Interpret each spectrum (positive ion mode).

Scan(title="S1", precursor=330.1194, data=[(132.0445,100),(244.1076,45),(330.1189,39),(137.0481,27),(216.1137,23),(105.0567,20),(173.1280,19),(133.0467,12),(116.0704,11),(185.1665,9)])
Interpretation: Best ion formula, uncertain: C15H16N5O4+. A better scan would help confirm this. RT 2.4 min.
Peak assignments: 105.0567 C7H7N+• | 116.0704 C5H10NO2+ | 132.0445 C8H6NO+ | 137.0481 C7H7NO2+• | 216.1137 C12H14N3O+ | 244.1076 C13H14N3O2+ | 330.1189 C15H16N5O4+ (precursor)

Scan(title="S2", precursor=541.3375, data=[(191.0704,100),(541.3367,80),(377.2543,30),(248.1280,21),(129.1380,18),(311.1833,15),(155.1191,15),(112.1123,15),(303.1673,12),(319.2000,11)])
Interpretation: C30H45N4O5+; most likely C30H44N4O5 as [M+H]+. No structure assigned. RT 2.9 min.
Peak assignments: 112.1123 C7H14N+ | 129.1380 C7H17N2+ | 191.0704 C11H11O3+ | 248.1280 C14H18NO3+ | 303.1673 C12H23N4O5+ | 319.2000 C18H27N2O3+ | 377.2543 C20H33N4O3+ | 541.3367 C30H45N4O5+ (precursor)

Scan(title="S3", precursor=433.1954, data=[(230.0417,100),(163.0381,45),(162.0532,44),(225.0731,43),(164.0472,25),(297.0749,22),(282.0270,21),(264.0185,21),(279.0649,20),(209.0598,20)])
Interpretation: Best ion formula, uncertain: C22H29N2O7+. A better scan would help confirm this. RT 1.8 min.
Peak assignments: 163.0381 C9H7O3+ | 164.0472 C9H8O3+• | 209.0598 C14H9O2+ | 225.0731 C6H13N2O7+ | 230.0417 C9H10O7+•

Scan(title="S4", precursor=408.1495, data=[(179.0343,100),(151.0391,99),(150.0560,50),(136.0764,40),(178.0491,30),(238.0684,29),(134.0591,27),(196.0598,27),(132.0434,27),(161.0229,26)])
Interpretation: Best ion formula, uncertain: C16H26NO11+. RT 1.0 min.
Peak assignments: 150.0560 C8H8NO2+ | 151.0391 C8H7O3+ | 161.0229 C9H5O3+ | 178.0491 C9H8NO3+ | 179.0343 C9H7O4+ | 196.0598 C9H10NO4+

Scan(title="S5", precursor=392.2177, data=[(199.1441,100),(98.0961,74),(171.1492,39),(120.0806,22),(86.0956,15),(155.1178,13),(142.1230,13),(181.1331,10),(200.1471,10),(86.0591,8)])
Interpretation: Best ion formula, uncertain: C20H30N3O5+. RT 3.2 min.
Peak assignments: 86.0591 C4H8NO+ | 86.0956 C5H12N+ | 98.0961 C6H12N+ | 120.0806 C8H10N+ | 142.1230 C8H16NO+ | 155.1178 C8H15N2O+ | 171.1492 C9H19N2O+ | 181.1331 C10H17N2O+ | 199.1441 C10H19N2O2+

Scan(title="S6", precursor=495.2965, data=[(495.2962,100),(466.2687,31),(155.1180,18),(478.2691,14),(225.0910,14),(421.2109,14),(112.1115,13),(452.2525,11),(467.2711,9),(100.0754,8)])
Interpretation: C28H39N4O4+; most likely C28H38N4O4 as [M+H]+. No structure assigned. Class: Macrolactams. RT 2.8 min.
Chance of each structure for C28H38N4O4 [M+H]+: O=C1CC2NCCCNCCCCN(CCCN1)C(=O)CCc1ccc(O)c(c1)Oc1ccc2cc1 (in silico) (0.17) | not listed (0.83)
Peak assignments: 100.0754 C5H10NO+ | 112.1115 C7H14N+ | 155.1180 C8H15N2O+ | 225.0910 C15H13O2+ | 421.2109 C25H29N2O4+ | 452.2525 C26H34N3O4+ | 466.2687 C27H36N3O4+ | 478.2691 C28H36N3O4+ | 495.2962 C28H39N4O4+ (precursor)

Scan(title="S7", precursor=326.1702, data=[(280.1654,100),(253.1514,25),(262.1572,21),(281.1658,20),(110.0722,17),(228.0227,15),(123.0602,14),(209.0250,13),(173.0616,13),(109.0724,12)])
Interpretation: Mass differences fit CH2O2 to 280.1654. RT 1.9 min.

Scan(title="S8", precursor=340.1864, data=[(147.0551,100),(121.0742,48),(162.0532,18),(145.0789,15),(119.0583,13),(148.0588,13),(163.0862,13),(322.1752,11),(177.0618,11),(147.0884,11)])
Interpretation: Mass differences fit H2O to 322.1752. Formula candidates: C16H26N3O5+, score 0.66. Top candidate: [M+H]+ of C16H25N3O5. Under C16H26N3O5+: main product ions: 322.1752 C16H24N3O4+, 163.0862 C9H11N2O+, 147.0551 C8H7N2O+. RT 1.7 min.

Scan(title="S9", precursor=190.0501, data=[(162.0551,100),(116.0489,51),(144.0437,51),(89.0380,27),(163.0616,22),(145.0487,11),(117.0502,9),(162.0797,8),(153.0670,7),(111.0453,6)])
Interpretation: [M+H]+ of C10H7NO3, probably Kynurenic acid, O=C(O)c1cc(=O)c2ccccc2[nH]1. A better scan would help confirm this. RT 1.3 min.
Chance of each structure for C10H7NO3 [M+H]+: Kynurenic acid, O=C(O)c1cc(=O)c2ccccc2[nH]1 (0.72) | 8-hydroxy-2-quinolinecarboxylic acid, O=C(O)c1ccc2cccc(O)c2n1 (0.05) | not listed (0.23)
Peak assignments: 89.0380 C7H5+ | 116.0489 C8H6N+ | 144.0437 C9H6NO+ | 162.0551 C9H8NO2+

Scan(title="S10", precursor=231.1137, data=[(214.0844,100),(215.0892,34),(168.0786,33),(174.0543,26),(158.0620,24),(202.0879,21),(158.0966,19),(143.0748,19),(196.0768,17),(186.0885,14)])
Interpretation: Ion formula C13H15N2O2+; adduct and structure open. A better scan would help confirm this. RT 2.3 min.

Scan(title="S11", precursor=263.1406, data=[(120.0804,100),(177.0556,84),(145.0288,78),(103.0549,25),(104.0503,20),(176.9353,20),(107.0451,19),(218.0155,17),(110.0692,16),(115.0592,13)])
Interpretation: Best ion formula, uncertain: C14H19N2O3+. A better scan would help confirm this. RT 1.9 min.
Peak assignments: 103.0549 C8H7+ | 104.0503 C7H6N+ | 107.0451 C2H7N2O3+ | 120.0804 C8H10N+ | 145.0288 C9H5O2+ | 177.0556 C10H9O3+

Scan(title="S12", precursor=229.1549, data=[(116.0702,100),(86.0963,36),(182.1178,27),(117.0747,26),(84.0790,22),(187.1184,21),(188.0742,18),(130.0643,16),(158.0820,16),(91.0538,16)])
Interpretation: Best ion formula, uncertain: C11H21N2O3+. A better scan would help confirm this. Some main peaks are unassigned, so the spectrum may be mixed. RT 0.8 min.

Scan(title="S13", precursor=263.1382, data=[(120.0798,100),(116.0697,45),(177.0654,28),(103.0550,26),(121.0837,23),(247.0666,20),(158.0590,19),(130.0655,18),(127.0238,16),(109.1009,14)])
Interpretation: Best ion formula, uncertain: C14H19N2O3+. RT 2.2 min.
Peak assignments: 103.0550 C8H7+ | 109.1009 C8H13+ | 116.0697 C5H10NO2+ | 120.0798 C8H10N+ | 130.0655 C9H8N+ | 158.0590 C10H8NO+ | 177.0654 C9H9N2O2+

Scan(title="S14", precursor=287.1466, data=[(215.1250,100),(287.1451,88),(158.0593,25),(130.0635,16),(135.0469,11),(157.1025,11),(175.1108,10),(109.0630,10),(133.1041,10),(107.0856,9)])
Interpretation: C12H24NaO6+; most likely C12H24O6 as [M+Na]+. No structure assigned. Class: Carboxylic acids and derivatives. A better scan would help confirm this. RT 3.3 min.
Chance of each structure for C12H24O6 [M+Na]+: 3-[2-[2-(2-propoxyethoxy)ethoxy]ethoxy]propanoic acid, CCCOCCOCCOCCOCCC(=O)O (0.21) | CC(O)COC(C)COC(C)COC(C)C(=O)O (in silico) (0.04) | not listed (0.75)
Peak assignments: 107.0856 C8H11+ | 109.0630 C5H10NaO+ | 215.1250 C9H20NaO4+ | 287.1451 C12H24NaO6+ (precursor)

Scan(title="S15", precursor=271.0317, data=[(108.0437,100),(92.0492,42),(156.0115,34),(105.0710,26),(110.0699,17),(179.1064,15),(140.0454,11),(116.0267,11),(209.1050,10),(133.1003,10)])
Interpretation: [M+H]+ of C9H10N4O2S2, probably sulfamethizole, Cc1nnc(NS(=O)(=O)c2ccc(N)cc2)s1. Class: Benzene and substituted derivatives. RT 2.6 min.
Chance of each structure for C9H10N4O2S2 [M+H]+: sulfamethizole, Cc1nnc(NS(=O)(=O)c2ccc(N)cc2)s1 (0.77) | Cc1nsc(NS(=O)(=O)c2ccc(N)cc2)n1 (0.03) | not listed (0.20)
Peak assignments: 92.0492 C6H6N+ from *c1ccc(N)cc1 | 108.0437 C6H6NO+ | 116.0267 C3H6N3S+ | 140.0454 C5H6N3O2+ | 156.0115 C6H6NO2S+ from *S(=O)(=O)c1ccc(N)cc1

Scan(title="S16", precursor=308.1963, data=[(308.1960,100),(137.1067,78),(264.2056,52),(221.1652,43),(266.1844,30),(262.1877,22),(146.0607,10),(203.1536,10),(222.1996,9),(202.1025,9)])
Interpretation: C16H26N3O3+; most likely C16H25N3O3 as [M+H]+. No structure assigned. A better scan would help confirm this. RT 0.8 min.
Peak assignments: 137.1067 C8H13N2+ | 146.0607 C9H8NO+ | 203.1536 C13H19N2+ | 221.1652 C13H21N2O+ | 264.2056 C15H26N3O+ | 266.1844 C14H24N3O2+ | 308.1960 C16H26N3O3+ (precursor)

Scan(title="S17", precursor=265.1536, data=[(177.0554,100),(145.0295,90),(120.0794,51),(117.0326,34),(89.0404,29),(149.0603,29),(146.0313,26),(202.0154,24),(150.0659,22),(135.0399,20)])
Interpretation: C14H21N2O3+; most likely C14H20N2O3 as [M+H]+. No structure assigned. RT 1.9 min.

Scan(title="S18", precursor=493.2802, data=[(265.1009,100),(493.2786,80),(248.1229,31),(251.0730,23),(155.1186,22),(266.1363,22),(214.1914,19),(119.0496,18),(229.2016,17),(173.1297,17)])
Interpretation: C28H37N4O4+; most likely C28H36N4O4 as [M+H]+. No structure assigned. A better scan would help confirm this. RT 3.1 min.
Chance of each structure for C28H36N4O4 [M+H]+: O=C1C2c3cc(ccc3OC2c2ccc(O)cc2)C2CC(O)=NCCCN1CCCCNCCCN2 (0.22) | O=C1CC2NCCCNCCCCN(CCCN1)C(=O)C=Cc1ccc(O)c(c1)Oc1ccc2cc1 (0.12) | O=C1CC2NCCCNCCCCN(CCCN1)C(=O)C1c3c(cccc32)OC1c1ccc(O)cc1 (0.12) | not listed (0.54)
Peak assignments: 119.0496 C8H7O+ | 155.1186 C8H15N2O+ | 214.1914 C11H24N3O+ | 229.2016 C11H25N4O+ | 265.1009 C21H13+ | 266.1363 C12H18N4O3+• | 493.2786 C28H37N4O4+ (precursor)

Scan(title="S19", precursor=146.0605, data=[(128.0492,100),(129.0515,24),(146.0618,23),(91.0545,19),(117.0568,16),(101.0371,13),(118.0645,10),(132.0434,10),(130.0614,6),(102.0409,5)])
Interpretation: Ion formula C9H8NO+; adduct and structure open. A better scan would help confirm this. RT 2.6 min.
Peak assignments: 91.0545 C7H7+ | 117.0568 C8H7N+• | 118.0645 C8H8N+ | 128.0492 C9H6N+ | 132.0434 C8H6NO+

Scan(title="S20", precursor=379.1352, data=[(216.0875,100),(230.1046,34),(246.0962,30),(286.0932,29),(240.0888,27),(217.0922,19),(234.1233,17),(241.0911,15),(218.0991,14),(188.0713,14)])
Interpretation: Formula candidates: C15H27N2O5S2+, score 0.09. RT 2.2 min.

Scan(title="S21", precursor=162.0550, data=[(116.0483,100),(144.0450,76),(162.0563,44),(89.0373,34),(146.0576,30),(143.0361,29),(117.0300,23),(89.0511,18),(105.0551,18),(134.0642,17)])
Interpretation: C9H8NO2+; most likely C9H7NO2 as [M+H]+. No structure assigned. RT 1.5 min.

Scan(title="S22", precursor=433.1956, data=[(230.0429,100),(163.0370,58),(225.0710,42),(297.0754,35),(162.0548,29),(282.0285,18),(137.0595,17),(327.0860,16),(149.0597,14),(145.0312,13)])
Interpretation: Best ion formula, uncertain: C22H29N2O7+. A better scan would help confirm this. RT 1.8 min.
Peak assignments: 137.0595 C8H9O2+ | 149.0597 C9H9O2+ | 162.0548 C9H8NO2+ | 230.0429 C9H10O7+•

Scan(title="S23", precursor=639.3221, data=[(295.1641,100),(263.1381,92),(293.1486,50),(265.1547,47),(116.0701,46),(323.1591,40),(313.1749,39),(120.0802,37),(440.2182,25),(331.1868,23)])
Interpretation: Best ion formula, uncertain: C30H47N4O11+. RT 3.2 min.
Chance of each structure for C30H46N4O11 [M+H]+: CC(C)CC(NC(=O)C(NCC(=O)C(O)C(O)C(O)CO)C(C)O)C(=O)NC(Cc1ccccc1)C(=O)N1CCCC1C(=O)O (in silico) (0.14) | not listed (0.86)
Peak assignments: 116.0701 C5H10NO2+ | 120.0802 C8H10N+ | 263.1381 C14H19N2O3+ | 265.1547 C14H21N2O3+ | 293.1486 C15H21N2O4+ | 295.1641 C15H23N2O4+ | 313.1749 C15H25N2O5+ | 323.1591 C16H23N2O5+ | 331.1868 C15H27N2O6+ | 440.2182 C26H32O6+•

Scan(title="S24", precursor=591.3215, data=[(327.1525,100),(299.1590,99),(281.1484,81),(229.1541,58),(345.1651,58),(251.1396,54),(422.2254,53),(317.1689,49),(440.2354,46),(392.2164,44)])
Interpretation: C26H47N4O11+; most likely C26H46N4O11 as [M+H]+. No structure assigned. RT 3.3 min.
Peak assignments: 229.1541 C11H21N2O3+ | 251.1396 C13H19N2O3+ | 281.1484 C14H21N2O4+ | 299.1590 C14H23N2O5+ | 317.1689 C14H25N2O6+ | 345.1651 C15H25N2O7+

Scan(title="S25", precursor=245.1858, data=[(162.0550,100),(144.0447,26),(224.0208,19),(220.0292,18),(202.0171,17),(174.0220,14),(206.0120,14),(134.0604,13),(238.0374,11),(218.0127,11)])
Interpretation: No annotation. RT 1.7 min.

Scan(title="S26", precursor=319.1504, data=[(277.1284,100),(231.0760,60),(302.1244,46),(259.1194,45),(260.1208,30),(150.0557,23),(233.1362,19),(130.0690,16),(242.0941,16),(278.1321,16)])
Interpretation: Best ion formula, uncertain: C14H19N6O3+. A better scan would help confirm this. RT 1.8 min.
Peak assignments: 150.0557 C8H8NO2+ | 231.0760 C12H11N2O3+ | 259.1194 C13H15N4O2+ | 277.1284 C13H17N4O3+ | 302.1244 C14H16N5O3+

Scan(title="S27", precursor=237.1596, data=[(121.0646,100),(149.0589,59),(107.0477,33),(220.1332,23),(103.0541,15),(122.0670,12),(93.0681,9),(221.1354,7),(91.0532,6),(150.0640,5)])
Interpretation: C13H21N2O2+; most likely C13H20N2O2 as [M+H]+. No structure assigned. A better scan would help confirm this. RT 0.8 min.
Peak assignments: 91.0532 C7H7+ | 103.0541 C8H7+ | 121.0646 C8H9O+ | 149.0589 C9H9O2+ | 220.1332 C13H18NO2+

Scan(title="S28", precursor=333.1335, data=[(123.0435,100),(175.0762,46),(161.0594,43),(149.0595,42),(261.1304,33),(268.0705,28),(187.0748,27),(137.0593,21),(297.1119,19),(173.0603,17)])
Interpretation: Best ion formula, uncertain: C18H21O6+. RT 2.6 min.
Peak assignments: 123.0435 C7H7O2+ | 137.0593 C8H9O2+ | 149.0595 C9H9O2+ | 161.0594 C10H9O2+ | 173.0603 C11H9O2+ | 175.0762 C11H11O2+ | 187.0748 C12H11O2+ | 297.1119 C18H17O4+

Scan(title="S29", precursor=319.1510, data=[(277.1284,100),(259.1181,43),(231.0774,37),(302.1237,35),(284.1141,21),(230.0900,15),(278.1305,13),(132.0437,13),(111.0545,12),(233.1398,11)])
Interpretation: C14H19N6O3+; most likely C14H18N6O3 as [M+H]+. No structure assigned. A better scan would help confirm this. RT 1.9 min.
Peak assignments: 111.0545 C5H7N2O+ | 132.0437 C8H6NO+ | 230.0900 C10H10N6O+• | 231.0774 C12H11N2O3+ | 233.1398 C12H17N4O+ | 259.1181 C13H15N4O2+ | 277.1284 C13H17N4O3+ | 284.1141 C14H14N5O2+ | 302.1237 C14H16N5O3+

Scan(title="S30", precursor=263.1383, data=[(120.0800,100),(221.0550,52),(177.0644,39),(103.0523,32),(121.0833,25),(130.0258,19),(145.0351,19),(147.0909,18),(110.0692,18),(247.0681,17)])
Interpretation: C14H19N2O3+; most likely C14H18N2O3 as [M+H]+. No structure assigned. Some main peaks are unassigned, so the spectrum may be mixed. RT 2.1 min.

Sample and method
Organism or sample type: Mus musculus
Instrument: maXis
Study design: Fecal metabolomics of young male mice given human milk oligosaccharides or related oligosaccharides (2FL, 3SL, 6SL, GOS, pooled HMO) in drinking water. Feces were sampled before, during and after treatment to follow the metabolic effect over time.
Material: feces
Time: day after treatment: d14
Method: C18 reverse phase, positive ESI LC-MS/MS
Treatment: drinking water only (control)
Treatment stage: Post-treatment
Keywords: Metabolomics
Repository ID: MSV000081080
